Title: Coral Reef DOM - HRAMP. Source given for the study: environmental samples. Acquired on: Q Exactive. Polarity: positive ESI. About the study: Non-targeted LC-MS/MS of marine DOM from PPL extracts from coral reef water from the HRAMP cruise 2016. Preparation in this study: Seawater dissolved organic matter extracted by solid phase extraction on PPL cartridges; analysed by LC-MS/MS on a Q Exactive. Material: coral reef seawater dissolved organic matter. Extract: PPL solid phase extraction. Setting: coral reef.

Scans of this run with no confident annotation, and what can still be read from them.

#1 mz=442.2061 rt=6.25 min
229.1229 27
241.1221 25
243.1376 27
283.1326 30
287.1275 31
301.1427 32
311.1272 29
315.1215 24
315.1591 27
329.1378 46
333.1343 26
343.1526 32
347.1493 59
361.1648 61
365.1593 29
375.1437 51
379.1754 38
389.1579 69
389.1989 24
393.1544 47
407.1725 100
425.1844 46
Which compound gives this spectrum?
Formula: undetermined. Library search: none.

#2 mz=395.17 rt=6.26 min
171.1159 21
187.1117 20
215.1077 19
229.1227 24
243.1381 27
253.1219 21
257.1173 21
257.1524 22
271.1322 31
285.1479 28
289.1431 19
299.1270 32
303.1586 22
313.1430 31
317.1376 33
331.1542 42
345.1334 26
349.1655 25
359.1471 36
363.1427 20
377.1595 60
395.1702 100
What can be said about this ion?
Formula: undetermined. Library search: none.

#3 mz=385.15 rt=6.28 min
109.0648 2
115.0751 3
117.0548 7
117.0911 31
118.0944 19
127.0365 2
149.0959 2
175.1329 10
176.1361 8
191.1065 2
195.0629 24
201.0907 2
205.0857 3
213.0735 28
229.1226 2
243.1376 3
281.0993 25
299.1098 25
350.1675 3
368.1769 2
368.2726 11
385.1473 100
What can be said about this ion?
Small ions: 149.0959 C10H13O+, 117.0911 C6H13O2+, 117.0548 C5H9O3+, 109.0648 C7H9O+. Formula: undetermined. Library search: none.

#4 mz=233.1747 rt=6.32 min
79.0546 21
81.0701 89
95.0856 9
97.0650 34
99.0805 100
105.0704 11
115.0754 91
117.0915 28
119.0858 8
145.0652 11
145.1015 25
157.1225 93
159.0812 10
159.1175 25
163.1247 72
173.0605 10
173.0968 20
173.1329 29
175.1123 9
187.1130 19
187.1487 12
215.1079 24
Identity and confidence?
Small ions: 157.1225 C9H17O2+, 117.0915 C6H13O2+, 115.0754 C6H11O2+, 99.0805 C6H11O+. Formula: undetermined. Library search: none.

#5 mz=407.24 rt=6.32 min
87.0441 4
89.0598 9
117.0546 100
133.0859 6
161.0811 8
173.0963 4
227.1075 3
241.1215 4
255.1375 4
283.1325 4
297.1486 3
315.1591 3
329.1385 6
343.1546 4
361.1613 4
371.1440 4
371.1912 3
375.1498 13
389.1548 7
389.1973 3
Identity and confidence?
Small ions: 161.0811 C7H13O4+, 133.0859 C6H13O3+, 117.0546 C5H9O3+, 89.0598 C4H9O2+. Formula: undetermined. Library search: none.

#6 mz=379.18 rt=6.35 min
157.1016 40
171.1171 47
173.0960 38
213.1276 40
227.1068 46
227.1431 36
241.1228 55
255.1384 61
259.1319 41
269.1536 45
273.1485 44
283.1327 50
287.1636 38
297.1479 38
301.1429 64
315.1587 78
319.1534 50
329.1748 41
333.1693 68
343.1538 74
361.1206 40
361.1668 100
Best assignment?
Reads as calcium adduct ion (CaC16H34NO4Cl+). (p = 0.55)

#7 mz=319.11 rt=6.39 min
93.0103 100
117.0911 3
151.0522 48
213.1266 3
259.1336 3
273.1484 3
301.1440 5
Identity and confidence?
Formula: undetermined. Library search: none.

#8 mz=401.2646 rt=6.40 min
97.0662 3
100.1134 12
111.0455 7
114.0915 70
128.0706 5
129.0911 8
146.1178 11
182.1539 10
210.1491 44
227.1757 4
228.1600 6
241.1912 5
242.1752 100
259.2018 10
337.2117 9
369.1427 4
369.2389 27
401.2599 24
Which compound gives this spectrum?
Small ions: 146.1178 C7H16NO2+, 129.0911 C7H13O2+, 128.0706 C6H10NO2+, 114.0915 C6H12NO+. Formula: undetermined. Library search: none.

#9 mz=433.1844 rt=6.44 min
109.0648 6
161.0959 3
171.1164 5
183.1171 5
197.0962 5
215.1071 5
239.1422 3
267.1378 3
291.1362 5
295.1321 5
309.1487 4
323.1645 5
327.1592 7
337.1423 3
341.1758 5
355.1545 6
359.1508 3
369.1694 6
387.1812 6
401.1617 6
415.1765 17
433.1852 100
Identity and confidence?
Small ions: 171.1164 C13H15+, 109.0648 C7H9O+. Formula: undetermined. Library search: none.

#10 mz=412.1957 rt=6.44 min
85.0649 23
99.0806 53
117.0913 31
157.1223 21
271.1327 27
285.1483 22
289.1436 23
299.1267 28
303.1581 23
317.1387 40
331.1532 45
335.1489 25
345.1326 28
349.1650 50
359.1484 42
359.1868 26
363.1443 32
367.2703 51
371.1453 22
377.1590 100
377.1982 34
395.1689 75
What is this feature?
Small ions: 157.1223 C9H17O2+, 117.0913 C6H13O2+, 99.0806 C6H11O+, 85.0649 C5H9O+. Formula: undetermined. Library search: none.

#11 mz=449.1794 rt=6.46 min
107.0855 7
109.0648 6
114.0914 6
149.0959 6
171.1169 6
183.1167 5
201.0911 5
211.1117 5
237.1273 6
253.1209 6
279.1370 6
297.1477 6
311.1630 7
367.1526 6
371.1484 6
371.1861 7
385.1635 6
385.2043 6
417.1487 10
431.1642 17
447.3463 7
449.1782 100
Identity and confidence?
Small ions: 171.1169 C13H15+, 149.0959 C10H13O+, 114.0914 C6H12NO+, 109.0648 C7H9O+, 107.0855 C8H11+. Formula: undetermined. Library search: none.

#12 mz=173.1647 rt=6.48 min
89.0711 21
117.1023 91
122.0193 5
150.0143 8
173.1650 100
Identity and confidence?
Small ions: 117.1023 C5H13N2O+, 89.0711 C3H9N2O+. Formula: undetermined. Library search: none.

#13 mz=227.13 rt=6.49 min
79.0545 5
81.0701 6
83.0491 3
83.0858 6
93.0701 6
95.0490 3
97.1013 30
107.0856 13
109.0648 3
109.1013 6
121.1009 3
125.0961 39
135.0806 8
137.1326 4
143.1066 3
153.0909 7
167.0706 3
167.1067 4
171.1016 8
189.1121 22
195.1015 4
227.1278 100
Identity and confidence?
Small ions: 137.1326 C10H17+, 121.1009 C9H13+, 109.1013 C8H13+, 107.0856 C8H11+, 97.1013 C7H13+, 93.0701 C7H9+, 83.0858 C6H11+, 81.0701 C6H9+, 79.0545 C6H7+. Formula: undetermined. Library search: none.

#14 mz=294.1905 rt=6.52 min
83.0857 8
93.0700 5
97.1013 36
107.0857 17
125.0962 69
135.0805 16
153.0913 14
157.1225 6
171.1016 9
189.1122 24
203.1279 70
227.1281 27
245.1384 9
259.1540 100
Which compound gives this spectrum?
Small ions: 157.1225 C9H17O2+, 135.0805 C9H11O+, 125.0962 C8H13O+, 107.0857 C8H11+, 97.1013 C7H13+, 83.0857 C6H11+. Formula: undetermined. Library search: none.

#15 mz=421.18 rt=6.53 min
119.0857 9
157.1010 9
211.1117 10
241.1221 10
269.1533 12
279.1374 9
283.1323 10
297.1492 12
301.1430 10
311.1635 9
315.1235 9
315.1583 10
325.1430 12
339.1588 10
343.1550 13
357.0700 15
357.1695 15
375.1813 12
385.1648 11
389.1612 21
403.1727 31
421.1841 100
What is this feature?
Small ions: 157.1010 C12H13+, 119.0857 C9H11+. Formula: undetermined. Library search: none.

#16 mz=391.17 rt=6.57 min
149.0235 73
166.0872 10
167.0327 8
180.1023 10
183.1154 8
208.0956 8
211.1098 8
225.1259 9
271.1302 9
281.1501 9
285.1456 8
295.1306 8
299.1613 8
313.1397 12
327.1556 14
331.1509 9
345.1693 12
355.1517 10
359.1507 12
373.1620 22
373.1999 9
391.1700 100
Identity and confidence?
Formula: undetermined. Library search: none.

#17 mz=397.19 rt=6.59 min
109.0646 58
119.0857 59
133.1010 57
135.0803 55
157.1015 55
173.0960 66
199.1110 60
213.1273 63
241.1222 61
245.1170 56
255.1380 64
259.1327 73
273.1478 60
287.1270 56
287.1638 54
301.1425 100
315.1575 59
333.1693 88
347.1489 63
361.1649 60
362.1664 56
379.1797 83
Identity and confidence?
Reads as calcium adduct ion (CaC16H36NO5Cl+). (p = 0.63)

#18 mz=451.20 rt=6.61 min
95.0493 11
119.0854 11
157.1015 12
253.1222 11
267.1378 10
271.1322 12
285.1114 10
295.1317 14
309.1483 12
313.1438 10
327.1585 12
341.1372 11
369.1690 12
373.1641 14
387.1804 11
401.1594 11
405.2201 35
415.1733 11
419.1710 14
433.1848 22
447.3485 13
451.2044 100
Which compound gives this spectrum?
Small ions: 157.1015 C12H13+, 119.0854 C9H11+, 95.0493 C6H7O+. Formula: undetermined. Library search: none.

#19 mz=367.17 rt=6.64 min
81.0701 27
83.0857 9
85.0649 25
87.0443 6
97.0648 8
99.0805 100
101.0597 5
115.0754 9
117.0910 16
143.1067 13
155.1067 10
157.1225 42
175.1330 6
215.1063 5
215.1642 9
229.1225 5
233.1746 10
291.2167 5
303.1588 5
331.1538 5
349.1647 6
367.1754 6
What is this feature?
Small ions: 157.1225 C9H17O2+, 155.1067 C9H15O2+, 143.1067 C8H15O2+, 117.0910 C6H13O2+, 115.0754 C6H11O2+, 99.0805 C6H11O+, 97.0648 C6H9O+, 87.0443 C4H7O2+, 85.0649 C5H9O+, 83.0857 C6H11+, 81.0701 C6H9+. Formula: undetermined. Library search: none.

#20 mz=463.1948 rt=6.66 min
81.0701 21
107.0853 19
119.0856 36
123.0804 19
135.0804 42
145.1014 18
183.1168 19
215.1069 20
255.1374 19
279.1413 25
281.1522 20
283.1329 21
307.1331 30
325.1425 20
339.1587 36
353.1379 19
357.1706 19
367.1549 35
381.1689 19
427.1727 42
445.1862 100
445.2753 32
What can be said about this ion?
Small ions: 145.1014 C11H13+, 135.0804 C9H11O+, 123.0804 C8H11O+, 119.0856 C9H11+, 107.0853 C8H11+, 81.0701 C6H9+. Formula: undetermined. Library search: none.

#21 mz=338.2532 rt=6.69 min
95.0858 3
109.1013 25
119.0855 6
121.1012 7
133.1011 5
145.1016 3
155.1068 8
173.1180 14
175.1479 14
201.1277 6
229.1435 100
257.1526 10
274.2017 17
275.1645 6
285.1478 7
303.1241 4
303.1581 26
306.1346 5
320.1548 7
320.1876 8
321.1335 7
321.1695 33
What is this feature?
Small ions: 133.1011 C10H13+, 121.1012 C9H13+, 119.0855 C9H11+, 109.1013 C8H13+. Formula: undetermined. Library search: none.

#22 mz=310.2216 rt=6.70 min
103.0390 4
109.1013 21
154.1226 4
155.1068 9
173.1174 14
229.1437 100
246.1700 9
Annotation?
Small ions: 109.1013 C8H13+. Formula: undetermined. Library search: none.
